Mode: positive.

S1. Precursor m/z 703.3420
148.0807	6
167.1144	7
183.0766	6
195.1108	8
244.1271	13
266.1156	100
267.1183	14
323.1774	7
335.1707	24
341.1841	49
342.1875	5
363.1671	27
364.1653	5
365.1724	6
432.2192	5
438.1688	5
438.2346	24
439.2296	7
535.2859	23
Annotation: No confident formula. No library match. Observed at 3.0 min.

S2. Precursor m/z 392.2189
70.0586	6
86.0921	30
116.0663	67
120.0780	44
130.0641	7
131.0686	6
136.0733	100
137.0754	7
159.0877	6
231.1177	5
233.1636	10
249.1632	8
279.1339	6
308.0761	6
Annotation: [M+H]+ of C20H29N3O5; a weak lead is Ile-Tyr-Pro, CCC(C)C(N)C(=O)NC(Cc1ccc(O)cc1)C(=O)N1CCCC1C(=O)O or something close to it. Likely class: Carboxylic acids and derivatives. Observed at 3.2 min.
Chance of each structure for C20H29N3O5 [M+H]+: 0.06 Leu-Tyr-Pro, CC(C)CC(N)C(=O)NC(Cc1ccc(O)cc1)C(=O)N1CCCC1C(=O)O | 0.04 Ile-Tyr-Pro, CCC(C)C(N)C(=O)NC(Cc1ccc(O)cc1)C(=O)N1CCCC1C(=O)O | 0.90 none of these
Peak assignments: 130.0641: C9H8N+ | 231.1177: C18H15+ | 233.1636: C14H21N2O+ | 249.1632: C19H21+ | 279.1339: C14H19N2O4+

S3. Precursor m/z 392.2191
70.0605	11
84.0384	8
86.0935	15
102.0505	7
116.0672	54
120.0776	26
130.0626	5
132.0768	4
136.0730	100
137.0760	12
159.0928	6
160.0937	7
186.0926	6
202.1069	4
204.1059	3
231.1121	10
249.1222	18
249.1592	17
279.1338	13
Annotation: [M+H]+ of C20H29N3O5; a weak lead is Tyr-Ile-Pro, CCC(C)C(NC(=O)C(N)Cc1ccc(O)cc1)C(=O)N1CCCC1C(=O)O or something close to it. Likely class: Carboxylic acids and derivatives. Observed at 3.3 min.
Chance of each structure for C20H29N3O5 [M+H]+: 0.15 Tyr-Ile-Pro, CCC(C)C(NC(=O)C(N)Cc1ccc(O)cc1)C(=O)N1CCCC1C(=O)O | 0.12 Leu-Tyr-Pro, CC(C)CC(N)C(=O)NC(Cc1ccc(O)cc1)C(=O)N1CCCC1C(=O)O | 0.08 Tyr-Leu-Pro, CC(C)CC(NC(=O)C(N)Cc1ccc(O)cc1)C(=O)N1CCCC1C(=O)O | 0.04 Ile-Tyr-Pro, CCC(C)C(N)C(=O)NC(Cc1ccc(O)cc1)C(=O)N1CCCC1C(=O)O | 0.61 none of these
Peak assignments: 231.1121: C13H15N2O2+ | 249.1222: C13H17N2O3+ | 249.1592: C14H21N2O2+ | 279.1338: C14H19N2O4+

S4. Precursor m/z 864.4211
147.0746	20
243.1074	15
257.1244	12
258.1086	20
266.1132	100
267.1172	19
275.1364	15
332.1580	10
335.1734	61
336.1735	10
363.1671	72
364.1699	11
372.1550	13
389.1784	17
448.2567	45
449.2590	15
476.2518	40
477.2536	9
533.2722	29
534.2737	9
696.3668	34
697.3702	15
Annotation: Tentative composition C37H58N11O13+. Observed at 3.4 min.
Chance of each structure for C37H57N11O13 [M+H]+: 0.07 CCC(C)C(NC(=O)C1CCCN1C(=O)C1CCCN1C(=O)CNC(=O)C1CCC(=O)N1)C(=O)NCC(=O)NCC(=O)NC(CCC(N)=O)C(=O)NC(CCC(N)=O)C(=O)O (in silico) | 0.03 CC(C)CC(NC(=O)C1CCCN1C(=O)C1CCCN1C(=O)CNC(=O)C1CCC(=O)N1)C(=O)NCC(=O)NCC(=O)NC(CCC(N)=O)C(=O)NC(CCC(N)=O)C(=O)O (in silico) | 0.90 none of these

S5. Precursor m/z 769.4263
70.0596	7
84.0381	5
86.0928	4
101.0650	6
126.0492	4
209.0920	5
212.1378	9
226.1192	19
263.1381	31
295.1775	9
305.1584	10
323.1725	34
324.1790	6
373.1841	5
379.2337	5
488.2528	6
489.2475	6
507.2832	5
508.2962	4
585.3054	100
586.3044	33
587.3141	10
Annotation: Ion C38H57N8O9+, likely [M+H]+ of C38H56N8O9; structure open. Observed at 4.1 min.
Chance of each structure for C38H56N8O9 [M+H]+: 0.14 CCC(C)C(N)C(=O)NC(C)C(=O)N1CCCC1C(=O)N1CCCC1C(=O)NC(CCC(N)=O)C(=O)N1CCCC1C(=O)NC(Cc1ccccc1)C(=O)O (in silico) | 0.86 none of these
Peak assignments: 209.0920: C10H13N2O3+ | 212.1378: C10H18N3O2+ | 263.1381: C14H19N2O3+

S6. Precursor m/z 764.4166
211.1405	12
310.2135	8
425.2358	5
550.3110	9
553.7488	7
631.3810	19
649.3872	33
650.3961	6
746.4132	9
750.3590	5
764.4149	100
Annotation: Ion C34H59N7NaO11+, likely [M+Na]+ of C34H59N7O11; structure open. Another ion of the same compound would help confirm this. Observed at 4.2 min.

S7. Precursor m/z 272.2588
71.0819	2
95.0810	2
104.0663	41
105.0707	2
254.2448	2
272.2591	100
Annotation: Tentative composition C16H34NO2+. This scan alone may not settle the call. Observed at 6.4 min.

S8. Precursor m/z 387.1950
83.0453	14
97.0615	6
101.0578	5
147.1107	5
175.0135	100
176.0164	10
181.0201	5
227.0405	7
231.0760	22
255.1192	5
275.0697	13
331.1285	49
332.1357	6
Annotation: Tentative composition C19H32O6P+. Observed at 6.8 min.
Chance of each structure for C19H31O6P [M+H]+: 0.18 CC(C)(C)c1ccc(OP2(=O)OCC(CO)(CO)CO2)c(C(C)(C)C)c1 (in silico) | 0.82 none of these
Peak assignments: 175.0135: C6H8O4P+ | 231.0760: C10H16O4P+ | 275.0697: C11H16O6P+ | 331.1285: C15H24O6P+

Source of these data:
Sample origin: Homo sapiens
Acquired on: maXis
Clinical group: cystic fibrosis
Material: sputum
Method: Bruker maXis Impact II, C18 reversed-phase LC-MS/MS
Extract: ethyl acetate and methanol
Study: Longitudinal CF Sputum Samples
Keywords: Cystic Fibrosis
